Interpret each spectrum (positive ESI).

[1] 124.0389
59.9298 : 100
59.9400 : 26
68.0489 : 22 C4H6N+ (loss of C2O2)
69.0442 : 8
78.0333 : 12 C5H4N+ (loss of CH2O2)
79.0536 : 9
80.0488 : 37 C5H6N+ (loss of CO2)
81.0522 : 51
96.0436 : 83 C5H6NO+ (loss of CO)
96.0800 : 12
97.0469 : 12
109.9662 : 16
112.0385 : 91
124.0384 : 89 C6H6NO2+ precursor
Assignment: Ion formula C6H6NO2+; adduct and structure open. Possibly formed in the source. Observed at 13.3 min.

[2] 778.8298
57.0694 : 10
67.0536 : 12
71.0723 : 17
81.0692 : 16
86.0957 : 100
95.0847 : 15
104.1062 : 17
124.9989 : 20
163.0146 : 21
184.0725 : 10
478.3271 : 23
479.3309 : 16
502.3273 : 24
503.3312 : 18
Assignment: Fragments with one fitting formula: 104.1062 C5H14NO+, 95.0847 C7H11+, 86.0957 C5H12N+, 81.0692 C6H9+, 67.0536 C5H7+, 57.0694 C4H9+. Often a marker: 104.1062 (choline); isomers are possible. No formula scored well. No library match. Observed at 13.4 min.

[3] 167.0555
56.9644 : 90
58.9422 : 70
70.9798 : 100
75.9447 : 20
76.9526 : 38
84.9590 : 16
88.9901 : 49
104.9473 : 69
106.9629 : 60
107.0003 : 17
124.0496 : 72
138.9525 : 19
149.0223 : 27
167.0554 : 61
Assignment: Likely formula C6H6N4O2 ([M+H]+, ion C6H7N4O2+). Some main peaks are unassigned, so the spectrum may be mixed. Observed at 13.4 min.

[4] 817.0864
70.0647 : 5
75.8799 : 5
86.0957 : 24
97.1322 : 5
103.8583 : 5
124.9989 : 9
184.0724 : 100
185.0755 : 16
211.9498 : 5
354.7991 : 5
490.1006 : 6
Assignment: Fragments with one fitting formula: 86.0957 C5H12N+, 70.0647 C4H8N+. No formula scored well. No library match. Observed at 13.4 min.

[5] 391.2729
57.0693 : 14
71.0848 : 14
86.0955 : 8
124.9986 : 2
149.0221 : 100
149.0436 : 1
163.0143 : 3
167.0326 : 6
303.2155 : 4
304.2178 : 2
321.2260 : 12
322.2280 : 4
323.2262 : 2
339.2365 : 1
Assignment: Fragments with one fitting formula: 86.0955 C5H12N+, 71.0848 C5H11+, 57.0693 C4H9+. No formula scored well. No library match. Observed at 13.4 min.

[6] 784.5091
57.0694 : 2
60.0803 : 3
67.0537 : 2
81.0691 : 2
86.0957 : 22 C5H12N+
87.0992 : 4
95.0848 : 3
124.9990 : 10 C2H6O4P+
184.0726 : 100 C5H15NO4P+
185.0759 : 22
186.0770 : 8
313.2734 : 4
502.3288 : 2
599.5054 : 2
Assignment: Likely formula C42H74NO10P ([M+H]+, ion C42H75NO10P+). Class: Glycerophospholipids. Observed at 13.4 min.

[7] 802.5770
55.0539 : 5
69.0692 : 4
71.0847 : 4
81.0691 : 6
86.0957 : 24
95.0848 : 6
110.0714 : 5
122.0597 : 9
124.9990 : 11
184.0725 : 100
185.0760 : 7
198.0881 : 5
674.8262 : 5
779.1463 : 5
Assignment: Fragments with one fitting formula: 122.0597 C7H8NO+, 95.0848 C7H11+, 86.0957 C5H12N+, 81.0691 C6H9+, 55.0539 C4H7+. No formula scored well. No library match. Observed at 13.4 min.

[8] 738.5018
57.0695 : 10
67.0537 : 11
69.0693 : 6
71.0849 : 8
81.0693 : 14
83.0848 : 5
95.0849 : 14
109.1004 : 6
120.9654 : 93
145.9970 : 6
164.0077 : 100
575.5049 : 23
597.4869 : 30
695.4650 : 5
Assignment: Likely formula C39H74NO8P ([M+Na]+, ion C39H74NNaO8P+). Observed at 13.4 min.

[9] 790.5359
67.0538 : 12 C5H7+
69.0694 : 8 C5H9+
79.0537 : 8 C6H7+
81.0694 : 11 C6H9+
83.0850 : 6 C6H11+
86.0959 : 18 C5H12N+
91.0537 : 8 C7H7+
93.0693 : 8 C7H9+
95.0849 : 11 C7H11+
124.9992 : 9 C2H6O4P+
184.0726 : 100 C5H15NO4P+
185.0759 : 23
186.0770 : 10
649.5168 : 15 C43H69O4+ (loss of C2H8NO4P)
Assignment: Best ion formula, uncertain: C45H77NO8P+. Class: Glycerophospholipids. A better scan would help confirm this. Observed at 13.5 min.

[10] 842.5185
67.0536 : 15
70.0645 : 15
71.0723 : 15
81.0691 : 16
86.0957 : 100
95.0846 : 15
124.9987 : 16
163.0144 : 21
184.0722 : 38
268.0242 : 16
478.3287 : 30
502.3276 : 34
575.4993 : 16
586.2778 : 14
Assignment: Fragments with one fitting formula: 95.0846 C7H11+, 86.0957 C5H12N+, 81.0691 C6H9+, 70.0645 C4H8N+, 67.0536 C5H7+. Often a marker: 70.0645 (proline immonium); isomers are possible. No formula scored well. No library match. Observed at 13.5 min.

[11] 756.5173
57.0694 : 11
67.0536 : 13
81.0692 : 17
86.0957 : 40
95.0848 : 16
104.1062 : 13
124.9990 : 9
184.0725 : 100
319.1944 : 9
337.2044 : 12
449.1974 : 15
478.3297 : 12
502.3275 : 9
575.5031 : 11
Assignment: Fragments with one fitting formula: 104.1062 C5H14NO+, 95.0848 C7H11+, 86.0957 C5H12N+, 81.0692 C6H9+, 67.0536 C5H7+, 57.0694 C4H9+. No formula scored well. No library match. Observed at 13.5 min.

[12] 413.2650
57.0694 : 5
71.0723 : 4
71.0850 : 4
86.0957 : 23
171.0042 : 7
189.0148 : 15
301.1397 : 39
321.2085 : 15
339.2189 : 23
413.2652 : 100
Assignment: Fragments with one fitting formula: 86.0957 C5H12N+, 71.0850 C5H11+, 57.0694 C4H9+. Often a marker: 86.0957 (leucine or isoleucine immonium); isomers are possible. No formula scored well. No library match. Observed at 13.5 min.

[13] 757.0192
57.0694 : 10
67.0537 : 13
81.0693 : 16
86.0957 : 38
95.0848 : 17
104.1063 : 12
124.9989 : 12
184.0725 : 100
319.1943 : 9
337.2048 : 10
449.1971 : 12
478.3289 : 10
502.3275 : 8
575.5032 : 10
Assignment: Fragments with one fitting formula: 104.1063 C5H14NO+, 95.0848 C7H11+, 86.0957 C5H12N+, 81.0693 C6H9+, 67.0537 C5H7+, 57.0694 C4H9+. No formula scored well. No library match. Observed at 13.5 min.

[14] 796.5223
57.0694 : 3
60.0804 : 2
67.0535 : 2
70.0645 : 2
71.0724 : 2
71.0850 : 2
86.0957 : 22 C5H12N+
95.0849 : 2
110.0706 : 2
124.9992 : 7
162.9549 : 13 C2H5KO4P+
184.0726 : 100
655.5668 : 3
737.4474 : 2
Assignment: Likely the lipid PC 34:2 (C42H80NO8P, [M+K]+). This ion alone may not settle the call. Observed at 13.5 min.

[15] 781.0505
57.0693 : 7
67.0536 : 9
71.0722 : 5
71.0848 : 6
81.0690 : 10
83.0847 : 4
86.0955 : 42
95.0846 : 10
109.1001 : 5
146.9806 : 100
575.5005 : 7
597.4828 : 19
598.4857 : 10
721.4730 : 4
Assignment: Fragments with one fitting formula: 95.0846 C7H11+, 86.0955 C5H12N+, 81.0690 C6H9+, 71.0848 C5H11+, 67.0536 C5H7+, 57.0693 C4H9+. No formula scored well. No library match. Observed at 13.5 min.

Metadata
Acquired on: Orbitrap Fusion Lumos
Run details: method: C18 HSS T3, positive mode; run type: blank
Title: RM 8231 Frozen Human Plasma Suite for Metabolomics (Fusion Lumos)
